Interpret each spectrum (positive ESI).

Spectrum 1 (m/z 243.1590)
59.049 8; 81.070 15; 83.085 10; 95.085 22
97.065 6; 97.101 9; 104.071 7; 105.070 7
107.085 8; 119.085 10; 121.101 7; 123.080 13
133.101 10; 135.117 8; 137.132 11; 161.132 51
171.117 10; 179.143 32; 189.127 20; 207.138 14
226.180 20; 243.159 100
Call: Likely formula C13H22O4 ([M+H]+, ion C13H23O4+). Class: Fatty Acyls. tR 4.7 min.
Peak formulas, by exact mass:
  59.049: C3H7O+
  81.070: C6H9+
  83.085: C6H11+
  95.085: C7H11+
  97.065: C6H9O+
  97.101: C7H13+
  105.070: C8H9+
  107.085: C8H11+
  119.085: C9H11+
  121.101: C9H13+
  123.080: C8H11O+
  133.101: C10H13+
  135.117: C10H15+
  137.132: C10H17+
  161.132: C12H17+
  171.117: C13H15+
  179.143: C12H19O+
  189.127: C13H17O+
  207.138: C13H19O2+
  243.159: C13H23O4+ (precursor)

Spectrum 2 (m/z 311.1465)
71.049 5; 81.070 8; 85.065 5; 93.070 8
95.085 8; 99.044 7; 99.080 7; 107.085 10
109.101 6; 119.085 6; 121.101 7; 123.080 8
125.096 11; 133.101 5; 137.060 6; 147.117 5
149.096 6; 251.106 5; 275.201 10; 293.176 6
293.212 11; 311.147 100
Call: Composition C14H24NaO6+; not identified further. Another ion of the same compound would help confirm this. tR 4.7 min.
Peak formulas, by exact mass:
  71.049: C4H7O+
  81.070: C6H9+
  85.065: C5H9O+
  93.070: C7H9+
  95.085: C7H11+
  99.044: C5H7O2+
  99.080: C6H11O+
  107.085: C8H11+
  109.101: C8H13+
  119.085: C9H11+
  121.101: C9H13+
  123.080: C8H11O+
  125.096: C8H13O+
  133.101: C10H13+
  137.060: C8H9O2+
  147.117: C11H15+
  149.096: C10H13O+
  311.147: C14H24NaO6+ (precursor)

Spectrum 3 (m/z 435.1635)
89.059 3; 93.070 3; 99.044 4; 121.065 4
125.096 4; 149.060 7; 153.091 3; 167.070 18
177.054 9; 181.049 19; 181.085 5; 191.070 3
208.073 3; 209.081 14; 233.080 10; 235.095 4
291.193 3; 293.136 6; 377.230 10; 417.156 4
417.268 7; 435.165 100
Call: By mass alone: 125.096 C8H13O+, 121.065 C8H9O+, 99.044 C5H7O2+, 93.070 C7H9+, 89.059 C4H9O2+. tR 4.7 min.

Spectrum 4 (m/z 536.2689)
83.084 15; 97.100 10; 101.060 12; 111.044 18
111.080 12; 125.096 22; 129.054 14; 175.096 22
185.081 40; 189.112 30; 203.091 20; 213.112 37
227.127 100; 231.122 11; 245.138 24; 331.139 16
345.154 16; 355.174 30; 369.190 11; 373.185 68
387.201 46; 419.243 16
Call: Tentative composition C24H42NO12+. tR 4.7 min.
Peak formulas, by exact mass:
  101.060: C5H9O2+
  111.044: C6H7O2+
  111.080: C7H11O+
  125.096: C8H13O+
  129.054: C6H9O3+
  175.096: C8H15O4+
  185.081: C9H13O4+
  189.112: C9H17O4+
  203.091: C9H15O5+
  213.112: C11H17O4+
  227.127: C12H19O4+
  231.122: C11H19O5+
  245.138: C12H21O5+
  331.139: C15H23O8+
  345.154: C16H25O8+
  355.174: C18H27O7+
  369.190: C19H29O7+
  373.185: C18H29O8+
  387.201: C19H31O8+

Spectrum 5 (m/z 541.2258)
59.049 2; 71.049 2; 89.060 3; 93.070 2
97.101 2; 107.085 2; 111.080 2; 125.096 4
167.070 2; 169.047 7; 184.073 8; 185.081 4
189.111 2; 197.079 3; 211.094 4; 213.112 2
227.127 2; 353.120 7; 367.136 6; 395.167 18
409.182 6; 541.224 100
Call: Precursor loses C6H10O4 to 395.167. By mass alone: 167.070 C9H11O3+, 125.096 C8H13O+, 111.080 C7H11O+, 107.085 C8H11+, 97.101 C7H13+, 93.070 C7H9+, 89.060 C4H9O2+, 71.049 C4H7O+, 59.049 C3H7O+. Often a marker: 89.060 (polyethylene glycol unit); isomers are possible. Tentative formulas, best first: C24H38NaO12+ 0.20. tR 4.7 min.

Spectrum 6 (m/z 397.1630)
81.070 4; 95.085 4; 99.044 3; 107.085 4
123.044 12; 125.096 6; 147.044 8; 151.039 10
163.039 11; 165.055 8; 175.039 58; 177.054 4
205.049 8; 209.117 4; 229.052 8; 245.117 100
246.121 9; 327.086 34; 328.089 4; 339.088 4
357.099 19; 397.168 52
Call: By mass alone: 125.096 C8H13O+, 123.044 C7H7O2+. Tentative formulas, best first: C23H25O6+ 0.12. tR 4.7 min.

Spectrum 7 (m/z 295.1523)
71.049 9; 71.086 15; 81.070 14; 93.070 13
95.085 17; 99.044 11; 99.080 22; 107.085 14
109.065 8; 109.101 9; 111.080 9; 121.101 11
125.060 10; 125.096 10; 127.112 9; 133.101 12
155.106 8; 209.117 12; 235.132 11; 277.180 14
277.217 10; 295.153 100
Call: Tentative composition C14H24NaO5+. Another ion of the same compound would help confirm this. tR 4.7 min.
Peak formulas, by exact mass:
  71.049: C4H7O+
  71.086: C5H11+
  81.070: C6H9+
  93.070: C7H9+
  95.085: C7H11+
  99.044: C5H7O2+
  99.080: C6H11O+
  107.085: C8H11+
  109.065: C7H9O+
  109.101: C8H13+
  111.080: C7H11O+
  121.101: C9H13+
  125.060: C7H9O2+
  125.096: C8H13O+
  127.112: C8H15O+
  133.101: C10H13+
  155.106: C9H15O2+
  209.117: C12H17O3+
  235.132: C14H19O3+
  295.153: C14H24NaO5+ (precursor)

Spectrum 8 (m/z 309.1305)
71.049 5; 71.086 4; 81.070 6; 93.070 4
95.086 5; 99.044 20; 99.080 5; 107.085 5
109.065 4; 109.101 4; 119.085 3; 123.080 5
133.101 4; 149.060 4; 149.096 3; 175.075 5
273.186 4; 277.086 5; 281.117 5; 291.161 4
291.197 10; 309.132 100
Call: Tentatively C=C(C)C(=O)OCCOCCOCCOC(=O)C(=C)C (C14H22O6, [M+Na]+). Another ion of the same compound would help confirm this. tR 4.8 min.
Peak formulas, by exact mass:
  71.049: C4H7O+
  71.086: C5H11+
  81.070: C6H9+
  93.070: C7H9+
  95.086: C7H11+
  99.044: C5H7O2+
  99.080: C6H11O+
  107.085: C8H11+
  109.065: C7H9O+
  109.101: C8H13+
  119.085: C9H11+
  123.080: C8H11O+
  133.101: C10H13+
  149.060: C9H9O2+
  149.096: C10H13O+
  175.075: C11H11O2+
  309.132: C14H22NaO6+ (precursor)

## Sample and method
Source given for the study: built environment
Mass spectrometer: Q Exactive
Sample metadata: extract: 50% ethanol; surface location: elevator_floorButton; material: plastic surface swab; setting: research building; method: C18 positive ESI Q Exactive Plus
Study: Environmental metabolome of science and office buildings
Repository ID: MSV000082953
